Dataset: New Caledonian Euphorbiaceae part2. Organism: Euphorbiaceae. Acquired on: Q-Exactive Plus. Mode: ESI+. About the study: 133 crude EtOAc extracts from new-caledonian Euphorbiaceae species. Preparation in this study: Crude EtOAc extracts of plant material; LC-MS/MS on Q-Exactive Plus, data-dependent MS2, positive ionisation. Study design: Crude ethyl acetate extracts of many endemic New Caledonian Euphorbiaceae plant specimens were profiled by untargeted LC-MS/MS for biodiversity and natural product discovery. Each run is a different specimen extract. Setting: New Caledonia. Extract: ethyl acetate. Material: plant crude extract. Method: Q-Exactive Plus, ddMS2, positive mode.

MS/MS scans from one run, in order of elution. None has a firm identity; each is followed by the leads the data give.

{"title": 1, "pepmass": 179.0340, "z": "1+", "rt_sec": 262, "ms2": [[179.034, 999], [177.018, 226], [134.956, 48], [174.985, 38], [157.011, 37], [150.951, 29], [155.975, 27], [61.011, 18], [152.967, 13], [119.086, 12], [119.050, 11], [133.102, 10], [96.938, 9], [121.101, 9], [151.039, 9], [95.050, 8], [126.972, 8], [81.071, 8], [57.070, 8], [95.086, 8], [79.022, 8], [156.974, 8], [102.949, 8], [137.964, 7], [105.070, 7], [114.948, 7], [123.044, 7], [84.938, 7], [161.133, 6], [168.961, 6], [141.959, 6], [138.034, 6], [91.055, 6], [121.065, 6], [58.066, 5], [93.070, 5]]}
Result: No formula scored well. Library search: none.

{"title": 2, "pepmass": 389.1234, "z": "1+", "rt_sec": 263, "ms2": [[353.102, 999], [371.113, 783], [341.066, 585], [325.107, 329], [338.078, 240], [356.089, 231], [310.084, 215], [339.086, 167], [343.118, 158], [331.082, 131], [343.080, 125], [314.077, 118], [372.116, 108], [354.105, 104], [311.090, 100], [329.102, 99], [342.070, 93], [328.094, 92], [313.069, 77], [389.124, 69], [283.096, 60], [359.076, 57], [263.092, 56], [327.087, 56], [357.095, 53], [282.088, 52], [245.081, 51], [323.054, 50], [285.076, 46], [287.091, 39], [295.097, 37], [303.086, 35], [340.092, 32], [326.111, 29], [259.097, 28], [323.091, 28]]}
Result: No formula scored well. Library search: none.

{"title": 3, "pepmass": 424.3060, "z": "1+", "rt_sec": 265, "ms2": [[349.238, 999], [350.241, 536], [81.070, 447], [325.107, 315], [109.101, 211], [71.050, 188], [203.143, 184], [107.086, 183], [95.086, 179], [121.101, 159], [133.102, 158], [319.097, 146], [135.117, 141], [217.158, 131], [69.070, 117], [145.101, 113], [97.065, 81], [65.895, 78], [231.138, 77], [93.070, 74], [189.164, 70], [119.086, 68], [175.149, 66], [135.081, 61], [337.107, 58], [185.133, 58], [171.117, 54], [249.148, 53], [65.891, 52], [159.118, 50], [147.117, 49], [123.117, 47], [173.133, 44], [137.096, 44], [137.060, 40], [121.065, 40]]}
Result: By mass alone: 171.117 C13H15+, 145.101 C11H13+, 135.081 C9H11O+, 133.102 C10H13+, 119.086 C9H11+, 109.101 C8H13+, 107.086 C8H11+, 97.065 C6H9O+, 95.086 C7H11+, 93.070 C7H9+, 81.070 C6H9+, 71.050 C4H7O+, 69.070 C5H9+. No formula scored well. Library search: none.

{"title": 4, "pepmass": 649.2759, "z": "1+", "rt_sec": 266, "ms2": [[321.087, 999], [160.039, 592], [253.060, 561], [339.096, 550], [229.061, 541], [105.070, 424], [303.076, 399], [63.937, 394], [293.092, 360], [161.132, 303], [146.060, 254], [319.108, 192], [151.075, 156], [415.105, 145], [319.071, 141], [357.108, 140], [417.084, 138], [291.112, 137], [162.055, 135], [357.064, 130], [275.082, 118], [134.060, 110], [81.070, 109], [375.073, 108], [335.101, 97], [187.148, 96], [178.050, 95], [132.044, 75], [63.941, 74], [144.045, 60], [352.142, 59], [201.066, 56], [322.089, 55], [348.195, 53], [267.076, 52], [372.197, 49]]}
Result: By mass alone: 161.132 C12H17+, 105.070 C8H9+, 81.070 C6H9+. No formula scored well. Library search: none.

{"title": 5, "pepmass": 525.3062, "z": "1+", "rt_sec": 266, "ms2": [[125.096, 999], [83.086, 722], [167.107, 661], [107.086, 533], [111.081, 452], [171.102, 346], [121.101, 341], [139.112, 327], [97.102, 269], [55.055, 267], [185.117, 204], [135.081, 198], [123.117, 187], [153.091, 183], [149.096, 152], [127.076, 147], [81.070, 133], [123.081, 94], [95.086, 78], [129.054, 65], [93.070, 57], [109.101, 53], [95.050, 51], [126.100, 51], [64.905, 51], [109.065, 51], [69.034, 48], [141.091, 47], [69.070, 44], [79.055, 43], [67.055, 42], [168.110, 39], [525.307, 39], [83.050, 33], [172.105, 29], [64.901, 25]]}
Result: By mass alone: 171.102 C9H15O3+, 139.112 C9H15O+, 135.081 C9H11O+, 127.076 C7H11O2+, 125.096 C8H13O+, 123.117 C9H15+, 123.081 C8H11O+, 111.081 C7H11O+, 109.101 C8H13+, 109.065 C7H9O+, 107.086 C8H11+, 97.102 C7H13+, 95.086 C7H11+, 95.050 C6H7O+, 93.070 C7H9+, 83.086 C6H11+, 81.070 C6H9+, 55.055 C4H7+. No formula scored well. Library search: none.

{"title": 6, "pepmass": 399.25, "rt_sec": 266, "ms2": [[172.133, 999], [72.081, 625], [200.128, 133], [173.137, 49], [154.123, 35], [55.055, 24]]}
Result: By mass alone: 72.081 C4H10N+. No formula scored well. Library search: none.

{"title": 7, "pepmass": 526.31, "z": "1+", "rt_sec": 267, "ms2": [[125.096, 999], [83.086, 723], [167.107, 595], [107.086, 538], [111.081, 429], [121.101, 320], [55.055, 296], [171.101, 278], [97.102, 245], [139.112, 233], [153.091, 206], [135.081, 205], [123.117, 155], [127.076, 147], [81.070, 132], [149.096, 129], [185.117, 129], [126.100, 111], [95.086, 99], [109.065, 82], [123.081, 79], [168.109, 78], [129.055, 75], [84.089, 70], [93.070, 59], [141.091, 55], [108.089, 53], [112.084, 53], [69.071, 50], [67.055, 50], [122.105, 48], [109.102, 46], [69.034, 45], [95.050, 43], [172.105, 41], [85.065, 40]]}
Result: By mass alone: 141.091 C8H13O2+, 139.112 C9H15O+, 135.081 C9H11O+, 129.055 C6H9O3+, 127.076 C7H11O2+, 125.096 C8H13O+, 123.117 C9H15+, 123.081 C8H11O+, 111.081 C7H11O+, 109.065 C7H9O+, 107.086 C8H11+, 97.102 C7H13+, 95.086 C7H11+, 93.070 C7H9+, 83.086 C6H11+, 81.070 C6H9+, 55.055 C4H7+. No formula scored well. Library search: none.

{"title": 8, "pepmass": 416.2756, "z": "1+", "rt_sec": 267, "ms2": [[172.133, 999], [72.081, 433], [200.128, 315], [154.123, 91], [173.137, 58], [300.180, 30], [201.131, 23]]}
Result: By mass alone: 72.081 C4H10N+. No formula scored well. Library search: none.

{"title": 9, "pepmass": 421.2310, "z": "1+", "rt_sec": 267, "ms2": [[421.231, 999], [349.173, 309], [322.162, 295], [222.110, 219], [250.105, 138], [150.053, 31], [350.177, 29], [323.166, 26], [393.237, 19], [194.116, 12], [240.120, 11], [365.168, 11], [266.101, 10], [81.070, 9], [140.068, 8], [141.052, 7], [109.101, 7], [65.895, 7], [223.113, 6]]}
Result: No formula scored well. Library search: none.

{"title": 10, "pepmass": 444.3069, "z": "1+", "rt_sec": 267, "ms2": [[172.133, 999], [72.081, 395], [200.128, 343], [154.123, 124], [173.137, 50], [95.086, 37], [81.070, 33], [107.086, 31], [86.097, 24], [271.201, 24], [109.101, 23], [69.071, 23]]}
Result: By mass alone: 154.123 C9H16NO+, 72.081 C4H10N+. No formula scored well. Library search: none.

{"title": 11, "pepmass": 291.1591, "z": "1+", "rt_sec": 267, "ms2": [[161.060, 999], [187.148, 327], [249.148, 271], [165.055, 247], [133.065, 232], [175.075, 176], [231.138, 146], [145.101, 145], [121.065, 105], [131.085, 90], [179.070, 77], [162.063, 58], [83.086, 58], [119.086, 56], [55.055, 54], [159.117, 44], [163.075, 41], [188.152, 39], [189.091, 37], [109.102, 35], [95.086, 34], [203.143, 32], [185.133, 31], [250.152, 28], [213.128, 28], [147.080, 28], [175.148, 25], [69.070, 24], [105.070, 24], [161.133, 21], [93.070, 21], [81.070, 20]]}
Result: By mass alone: 145.101 C11H13+, 131.085 C10H11+, 121.065 C8H9O+, 119.086 C9H11+, 83.086 C6H11+, 55.055 C4H7+. No formula scored well. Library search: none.

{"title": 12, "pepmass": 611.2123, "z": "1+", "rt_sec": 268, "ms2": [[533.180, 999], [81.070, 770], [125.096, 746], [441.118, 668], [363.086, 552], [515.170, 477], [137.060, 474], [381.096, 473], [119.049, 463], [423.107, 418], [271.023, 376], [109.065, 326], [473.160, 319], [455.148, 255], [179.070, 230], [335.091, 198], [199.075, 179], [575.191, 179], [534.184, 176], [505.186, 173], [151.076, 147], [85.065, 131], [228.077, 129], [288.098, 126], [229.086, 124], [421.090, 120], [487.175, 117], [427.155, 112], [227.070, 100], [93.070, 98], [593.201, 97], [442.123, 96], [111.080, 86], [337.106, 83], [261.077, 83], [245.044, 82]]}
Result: By mass alone: 125.096 C8H13O+, 111.080 C7H11O+, 109.065 C7H9O+, 93.070 C7H9+, 85.065 C5H9O+, 81.070 C6H9+. No formula scored well. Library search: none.

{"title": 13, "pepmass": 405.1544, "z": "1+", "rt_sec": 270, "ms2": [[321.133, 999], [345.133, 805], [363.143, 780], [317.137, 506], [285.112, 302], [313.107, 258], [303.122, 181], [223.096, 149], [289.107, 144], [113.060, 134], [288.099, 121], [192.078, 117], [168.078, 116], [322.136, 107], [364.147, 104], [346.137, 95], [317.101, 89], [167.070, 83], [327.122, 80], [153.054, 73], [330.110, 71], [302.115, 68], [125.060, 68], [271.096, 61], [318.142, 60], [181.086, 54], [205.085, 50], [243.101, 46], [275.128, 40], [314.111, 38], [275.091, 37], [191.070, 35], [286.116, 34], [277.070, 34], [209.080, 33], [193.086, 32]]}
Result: By mass alone: 113.060 C6H9O2+. No formula scored well. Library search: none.

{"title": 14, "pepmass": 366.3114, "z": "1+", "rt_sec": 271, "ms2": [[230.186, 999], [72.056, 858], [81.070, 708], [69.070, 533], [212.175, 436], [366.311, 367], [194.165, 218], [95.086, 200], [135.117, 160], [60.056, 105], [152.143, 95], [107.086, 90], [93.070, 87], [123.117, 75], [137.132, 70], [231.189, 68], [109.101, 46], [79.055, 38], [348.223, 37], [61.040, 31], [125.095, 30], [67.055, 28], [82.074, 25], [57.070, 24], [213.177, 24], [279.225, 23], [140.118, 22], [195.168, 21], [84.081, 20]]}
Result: By mass alone: 137.132 C10H17+, 123.117 C9H15+, 107.086 C8H11+, 95.086 C7H11+, 93.070 C7H9+, 81.070 C6H9+, 72.056 C2H6N3+, 69.070 C5H9+. No formula scored well. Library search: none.

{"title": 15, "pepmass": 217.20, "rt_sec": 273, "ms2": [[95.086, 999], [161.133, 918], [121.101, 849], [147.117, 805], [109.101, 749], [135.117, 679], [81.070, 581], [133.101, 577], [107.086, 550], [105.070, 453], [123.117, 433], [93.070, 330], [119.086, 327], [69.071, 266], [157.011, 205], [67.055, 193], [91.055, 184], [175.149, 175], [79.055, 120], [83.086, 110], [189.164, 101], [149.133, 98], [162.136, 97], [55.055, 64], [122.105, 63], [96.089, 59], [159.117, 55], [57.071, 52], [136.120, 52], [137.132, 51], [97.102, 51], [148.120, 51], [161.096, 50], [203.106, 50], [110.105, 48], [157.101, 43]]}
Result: The ion at 109.101 would be the monomer if this is a proton-bound dimer. By mass alone: 57.071 C4H9+. No formula scored well. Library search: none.

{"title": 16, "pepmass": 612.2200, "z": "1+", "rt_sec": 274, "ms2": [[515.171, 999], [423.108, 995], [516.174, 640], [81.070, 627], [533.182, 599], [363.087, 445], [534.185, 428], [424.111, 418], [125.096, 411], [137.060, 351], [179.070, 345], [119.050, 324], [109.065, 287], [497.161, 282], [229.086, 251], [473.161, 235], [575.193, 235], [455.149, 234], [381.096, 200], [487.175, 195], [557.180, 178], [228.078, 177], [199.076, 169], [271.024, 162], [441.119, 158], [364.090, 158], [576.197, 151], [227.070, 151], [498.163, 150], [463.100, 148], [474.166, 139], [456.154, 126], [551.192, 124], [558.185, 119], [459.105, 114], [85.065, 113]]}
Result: By mass alone: 125.096 C8H13O+, 109.065 C7H9O+, 85.065 C5H9O+, 81.070 C6H9+. No formula scored well. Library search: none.
